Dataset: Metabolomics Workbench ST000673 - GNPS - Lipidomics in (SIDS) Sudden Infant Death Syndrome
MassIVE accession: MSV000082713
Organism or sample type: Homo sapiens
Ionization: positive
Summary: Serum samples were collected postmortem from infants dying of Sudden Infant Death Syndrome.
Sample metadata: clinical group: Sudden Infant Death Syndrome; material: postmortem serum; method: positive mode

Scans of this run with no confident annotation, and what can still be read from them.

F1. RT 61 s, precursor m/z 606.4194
571.3816 (100) (C31H55O9+)
606.4199 (38) (precursor)
513.3399 (17) (C28H49O8+)
485.3103 (10)
315.2153 (9) (C17H31O5+)
343.2465 (7) (C19H35O5+)
257.1729 (5)
427.2670 (5)
171.1006 (4)
589.3959 (3)
229.1410 (2)
287.1839 (2)
239.1618 (1)
Interpretation: Likely formula C31H56O10 ([M+NH4]+, ion C31H60NO10+).

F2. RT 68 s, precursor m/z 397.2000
397.1999 (100) (precursor)
263.1277 (28) (C15H19O4+)
135.0805 (23) (C9H11O+)
207.1011 (20) (C12H15O3+)
119.0862 (18) (C9H11+)
133.0655 (12) (C9H9O+)
107.0857 (7) (C8H11+)
199.1110 (5) (C14H15O+)
149.0949 (4)
157.1024 (3)
145.1010 (3) (C11H13+)
171.1177 (3) (C13H15+)
101.0238 (2) (C4H5O3+)
129.0549 (2) (C6H9O3+)
Interpretation: Ion formula probably C24H29O5+.
Structure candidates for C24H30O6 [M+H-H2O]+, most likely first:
Dimethyldibenzylidene sorbitol, Cc1ccc(C2OC3COC(c4ccc(C)c(C)c4)OC3C(C(O)CO)O2)cc1C 0.10
Cc1cc(C)cc(C2OC3COC(c4cc(C)cc(C)c4)OC3C(C(O)CO)O2)c1 0.03
other 0.87

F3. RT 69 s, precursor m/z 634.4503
599.4127 (100) (C33H59O9+)
634.4481 (61) (precursor)
513.3401 (60)
617.4221 (35) (C33H61O10+)
343.2474 (34) (C19H35O5+)
617.1758 (20)
257.1739 (13) (C14H25O4+)
427.2696 (8)
171.1013 (5) (C9H15O3+)
315.2180 (2)
239.1636 (2)
558.1658 (1)
221.1540 (1)
125.0963 (1)
Interpretation: Likely formula C33H60O10 ([M+NH4]+, ion C33H64NO10+).
Structure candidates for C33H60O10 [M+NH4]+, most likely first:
CC(C)(CO)COC(=O)CCCCCCCC(=O)OCC(C)(C)COC(=O)CCCCCCCC(=O)OCC(C)(C)CO (in silico) 0.17
other 0.83

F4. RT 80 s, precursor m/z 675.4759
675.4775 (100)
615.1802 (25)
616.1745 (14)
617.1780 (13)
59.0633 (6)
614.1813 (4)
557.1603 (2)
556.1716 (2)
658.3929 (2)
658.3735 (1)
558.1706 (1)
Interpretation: Ion formula probably C35H67N2O10+. This ion alone may not settle the call.

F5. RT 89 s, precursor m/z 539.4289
521.4181 (100) (C32H57O5+)
539.4271 (57) (precursor)
503.4072 (39) (C32H55O4+)
504.4107 (28)
522.4206 (18)
391.3553 (14) (C26H47O2+)
485.3958 (11) (C32H53O3+)
467.3845 (9)
486.4030 (7)
379.2863 (7) (C23H39O4+)
457.4061 (6) (C31H53O2+)
468.3889 (5)
223.1702 (5) (C14H23O2+)
405.3706 (5) (C27H49O2+)
Interpretation: Likely formula C32H58O6 ([M+H]+, ion C32H59O6+).
Structure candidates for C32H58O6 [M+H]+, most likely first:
13,20-dioxodotriacontanedioic acid, O=C(O)CCCCCCCCCCCC(=O)CCCCCCC(=O)CCCCCCCCCCCC(=O)O 0.11
other 0.89

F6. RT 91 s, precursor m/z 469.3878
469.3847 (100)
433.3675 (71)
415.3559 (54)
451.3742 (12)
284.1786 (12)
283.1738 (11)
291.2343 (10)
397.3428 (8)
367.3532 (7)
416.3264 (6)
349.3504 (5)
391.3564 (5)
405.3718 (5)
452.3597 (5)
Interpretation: Mass differences fit 2 H2O to 433.3675, 3 H2O to 415.3559.

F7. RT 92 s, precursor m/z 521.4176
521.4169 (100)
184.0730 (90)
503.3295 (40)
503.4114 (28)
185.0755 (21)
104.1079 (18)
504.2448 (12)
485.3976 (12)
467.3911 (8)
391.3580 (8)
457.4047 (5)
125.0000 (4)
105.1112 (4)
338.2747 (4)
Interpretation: Mass differences fit 2 H2O to 485.3976. Low-mass fragments fit 104.1079 C5H14NO+. Often a marker: 104.1079 (choline); isomers are possible.

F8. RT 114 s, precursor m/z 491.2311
435.1682 (100) (C19H33O7P2+)
229.0017 (44) (C5H11O6P2+)
491.2291 (17) (precursor)
183.0406 (15)
379.1069 (10) (C15H25O7P2+)
165.0300 (9) (C5H10O4P+)
147.0208 (4) (C5H8O3P+)
117.0103 (4)
211.1305 (3)
417.1577 (2)
159.0194 (2)
215.0803 (1)
Interpretation: Ion formula probably C23H41O7P2+. Class: Benzene and substituted derivatives.

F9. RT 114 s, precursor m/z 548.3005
531.2708 (100) (C33H39O6+)
548.3044 (46) (precursor)
119.0854 (27) (C9H11+)
184.0725 (22) (C9H12O4+•)
489.2361 (9)
397.1982 (8) (C24H29O5+)
263.1257 (8)
411.1770 (5)
133.0648 (5) (C9H9O+)
307.1172 (3)
447.1920 (2)
235.1487 (2)
530.3577 (2)
104.1065 (2)
Interpretation: Likely formula C33H38O6 ([M+NH4]+, ion C33H42NO6+).

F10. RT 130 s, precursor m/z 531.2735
531.2714 (100) (precursor)
119.0856 (47) (C9H11+)
133.0645 (11) (C9H9O+)
397.1994 (8) (C24H29O5+)
411.1788 (7) (C24H27O6+)
307.1160 (4) (C16H19O6+)
263.1275 (4) (C15H19O4+)
472.2829 (4)
235.1466 (3) (C18H19+)
243.1039 (1)
261.1109 (1)
117.0699 (1)
237.1603 (1)
471.2782 (1)
Interpretation: Ion formula probably C33H39O6+. This ion alone may not settle the call.

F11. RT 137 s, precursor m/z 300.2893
300.2898 (100) (precursor)
283.2617 (26) (C18H35O2+)
283.1796 (16)
282.2781 (12) (C18H36NO+)
62.0622 (11)
265.2504 (4)
88.1153 (3)
226.2203 (3)
254.1222 (2)
265.2171 (2)
244.0641 (2)
71.0874 (2)
283.2159 (2)
256.2613 (2)
Interpretation: [M+H]+ of C18H37NO2; a weak lead is Palmitoylethanolamide, CCCCCCCCCCCCCCCC(=O)NCCO or something close to it.
Structure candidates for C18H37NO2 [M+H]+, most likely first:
Palmitoylethanolamide, CCCCCCCCCCCCCCCC(=O)NCCO 0.53
other 0.47

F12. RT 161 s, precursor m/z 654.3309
637.3019 (100) (C33H51O8P2+)
581.2394 (36) (C29H43O8P2+)
654.3293 (17) (precursor)
525.1776 (11) (C25H35O8P2+)
393.0847 (3)
337.0217 (3)
469.1159 (2)
Interpretation: Likely formula C33H50O8P2 ([M+NH4]+, ion C33H54NO8P2+).
Structure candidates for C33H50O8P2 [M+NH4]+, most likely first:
CC(C)(C)c1ccc(OP2(=O)OCC3(CO2)COP(=O)(Oc2ccc(C(C)(C)C)cc2C(C)(C)C)OC3)c(C(C)(C)C)c1 0.55
other 0.45

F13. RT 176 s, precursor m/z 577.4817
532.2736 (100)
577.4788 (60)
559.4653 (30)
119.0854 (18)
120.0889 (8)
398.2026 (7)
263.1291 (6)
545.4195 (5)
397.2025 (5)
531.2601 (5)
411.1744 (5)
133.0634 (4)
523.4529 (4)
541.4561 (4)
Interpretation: Ion formula probably C36H65O5+. This spectrum alone may not be enough to confirm it.

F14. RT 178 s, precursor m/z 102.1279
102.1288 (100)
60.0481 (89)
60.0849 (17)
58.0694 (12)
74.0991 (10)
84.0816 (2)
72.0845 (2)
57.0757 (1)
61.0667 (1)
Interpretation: Ion formula probably C6H16N+.

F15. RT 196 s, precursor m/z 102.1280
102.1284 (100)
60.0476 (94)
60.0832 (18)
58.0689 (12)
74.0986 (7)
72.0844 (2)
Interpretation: Ion formula probably C6H16N+.

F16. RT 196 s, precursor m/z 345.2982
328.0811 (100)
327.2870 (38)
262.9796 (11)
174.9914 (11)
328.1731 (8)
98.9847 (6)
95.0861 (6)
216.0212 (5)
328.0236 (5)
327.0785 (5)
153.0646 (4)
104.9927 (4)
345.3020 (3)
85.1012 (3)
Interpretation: The ion is C20H41O4+. Much of the strong signal is not assigned to this ion.

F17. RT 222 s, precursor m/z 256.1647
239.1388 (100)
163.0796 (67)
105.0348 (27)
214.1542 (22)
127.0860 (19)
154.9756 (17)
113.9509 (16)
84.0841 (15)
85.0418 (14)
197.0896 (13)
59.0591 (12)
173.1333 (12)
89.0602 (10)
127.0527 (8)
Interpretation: Ion formula probably C12H22N3O3+. This spectrum alone may not be enough to confirm it.

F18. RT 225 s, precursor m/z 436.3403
436.3409 (100) (precursor)
391.2837 (48) (C24H39O4+)
149.0230 (38) (C8H5O3+)
419.3805 (23)
167.0336 (13) (C8H7O4+)
71.0870 (7)
335.2061 (6)
309.2322 (5)
113.1346 (3)
335.2138 (2)
333.0234 (2)
88.1124 (2)
401.3436 (1)
279.1660 (1)
Interpretation: Ion formula probably C26H46NO4+. This spectrum alone may not be enough to confirm it.

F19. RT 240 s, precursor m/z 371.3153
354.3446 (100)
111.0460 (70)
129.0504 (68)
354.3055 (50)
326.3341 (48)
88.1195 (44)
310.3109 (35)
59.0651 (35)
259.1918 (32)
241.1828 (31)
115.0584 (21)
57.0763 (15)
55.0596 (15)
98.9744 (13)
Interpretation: Ion formula probably C22H43O4+. This scan alone may not settle the call.

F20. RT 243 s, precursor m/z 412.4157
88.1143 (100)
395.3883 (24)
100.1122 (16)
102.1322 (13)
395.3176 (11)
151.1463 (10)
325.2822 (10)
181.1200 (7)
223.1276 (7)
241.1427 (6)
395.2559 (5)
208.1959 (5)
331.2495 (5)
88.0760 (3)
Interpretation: Ion formula probably C26H54NO2+. This scan alone may not settle the call.

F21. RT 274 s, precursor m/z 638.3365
621.3077 (100) (C33H51O7P2+)
509.1842 (23) (C25H35O7P2+)
638.3343 (18) (precursor)
565.2466 (17) (C29H43O7P2+)
453.1225 (6) (C21H27O7P2+)
335.1759 (5)
279.1133 (3)
223.0516 (3)
271.2055 (3)
Interpretation: Ion formula probably C33H54NO7P2+.
Structure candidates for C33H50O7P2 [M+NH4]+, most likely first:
CC(C)(C)c1ccc(OP2OCC3(CO2)COP(=O)(Oc2ccc(C(C)(C)C)cc2C(C)(C)C)OC3)c(C(C)(C)C)c1 0.34
other 0.66

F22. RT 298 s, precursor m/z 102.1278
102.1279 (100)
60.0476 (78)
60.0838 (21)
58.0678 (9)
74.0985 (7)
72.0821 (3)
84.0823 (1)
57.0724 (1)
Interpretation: Ion formula probably C6H16N+.

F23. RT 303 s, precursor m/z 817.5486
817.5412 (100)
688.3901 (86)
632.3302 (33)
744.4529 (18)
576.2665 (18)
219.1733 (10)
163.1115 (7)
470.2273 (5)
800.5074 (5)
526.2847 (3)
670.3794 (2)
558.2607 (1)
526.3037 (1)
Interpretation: Ion formula probably C48H73N4O7+. This scan alone may not settle the call.

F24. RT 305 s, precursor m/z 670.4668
653.4387 (100) (C40H61O7+)
670.4665 (92) (precursor)
519.3647 (66) (C31H51O6+)
385.2921 (41)
501.3559 (29) (C31H49O5+)
119.0847 (21) (C9H11+)
239.2362 (16) (C16H31O+)
367.2793 (5)
135.0781 (3)
629.3162 (3)
519.3182 (3)
263.1223 (2)
129.0573 (2)
133.0626 (2)
Interpretation: Ion formula probably C40H64NO7+.

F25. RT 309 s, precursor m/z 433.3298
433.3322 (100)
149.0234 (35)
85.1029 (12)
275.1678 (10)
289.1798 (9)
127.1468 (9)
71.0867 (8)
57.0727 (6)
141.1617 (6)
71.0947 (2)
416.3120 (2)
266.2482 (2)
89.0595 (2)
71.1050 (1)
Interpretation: Ion formula probably C27H45O4+. This spectrum alone may not be enough to confirm it.

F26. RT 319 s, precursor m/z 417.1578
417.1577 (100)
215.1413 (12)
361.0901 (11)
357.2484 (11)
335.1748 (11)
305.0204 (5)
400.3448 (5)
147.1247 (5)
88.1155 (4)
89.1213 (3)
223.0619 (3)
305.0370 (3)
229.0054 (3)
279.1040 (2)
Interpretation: Low-mass fragments fit 147.1247 C5H15N4O+.

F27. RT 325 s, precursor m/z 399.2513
399.2487 (100) (precursor)
299.1611 (35) (C12H28O6P+)
199.0721 (20) (C6H16O5P+)
381.3105 (11)
59.0653 (5)
381.3356 (5)
364.3490 (4)
256.1592 (4)
143.0096 (3) (C2H8O5P+)
338.9822 (3)
57.0761 (3)
262.2570 (3)
199.0573 (2)
353.3206 (2)
Interpretation: Likely Tri(butoxyethyl)phosphate, CCCCOCCOP(=O)(OCCOCCCC)OCCOCCCC or a close isomer (C18H39O7P, [M+H]+). Class: Organic phosphoric acids and derivatives. This scan alone may not settle the call.
Structure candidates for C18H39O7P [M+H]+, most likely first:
Tri(butoxyethyl)phosphate, CCCCOCCOP(=O)(OCCOCCCC)OCCOCCCC 0.38
tris[1-(2-methylpropoxy)ethyl] phosphate, CC(C)COC(C)OP(=O)(OC(C)OCC(C)C)OC(C)OCC(C)C 0.07
tris(1-propoxypropyl) phosphate, CCCOC(CC)OP(=O)(OC(CC)OCCC)OC(CC)OCCC 0.05
other 0.50

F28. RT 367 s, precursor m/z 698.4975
681.4694 (100) (C42H65O7+)
698.4971 (47) (precursor)
119.0856 (19) (C9H11+)
547.3979 (5) (C33H55O6+)
413.3244 (4)
561.3725 (2)
638.1598 (2)
557.4888 (2)
663.4634 (1)
Interpretation: Ion formula probably C42H68NO7+.
Structure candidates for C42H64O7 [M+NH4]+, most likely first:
CCCCCCCCCCCCCCCCCC(=O)OCC(O)C1OC(c2ccc(C)c(C)c2)OC2COC(c3ccc(C)c(C)c3)OC21 0.14
other 0.86

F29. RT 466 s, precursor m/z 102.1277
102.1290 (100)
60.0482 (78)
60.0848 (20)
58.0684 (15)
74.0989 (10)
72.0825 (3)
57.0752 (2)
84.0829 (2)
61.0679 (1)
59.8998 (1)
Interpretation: Ion formula probably C6H16N+.
